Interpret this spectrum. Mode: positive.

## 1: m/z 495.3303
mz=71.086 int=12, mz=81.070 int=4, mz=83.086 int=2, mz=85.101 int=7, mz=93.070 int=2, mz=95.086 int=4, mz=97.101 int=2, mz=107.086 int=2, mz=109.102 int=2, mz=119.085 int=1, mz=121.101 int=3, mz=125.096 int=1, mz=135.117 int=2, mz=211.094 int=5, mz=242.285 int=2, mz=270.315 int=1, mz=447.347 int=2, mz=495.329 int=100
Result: Fragments with one fitting formula: 135.117 C10H15+, 125.096 C8H13O+, 121.101 C9H13+, 119.085 C9H11+, 109.102 C8H13+, 107.086 C8H11+, 97.101 C7H13+, 95.086 C7H11+, 93.070 C7H9+, 85.101 C6H13+, 83.086 C6H11+, 81.070 C6H9+, 71.086 C5H11+. It comes off at 836 s.

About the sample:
Species: Solanum lycopersicum
Instrument: Q Exactive
Study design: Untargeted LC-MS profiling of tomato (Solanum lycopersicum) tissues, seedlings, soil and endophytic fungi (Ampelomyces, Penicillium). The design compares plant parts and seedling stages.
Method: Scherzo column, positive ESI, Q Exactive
Material: Core
Extract: methanol-water (1:1)
Dataset: Tomato Endophyte Positive Mode
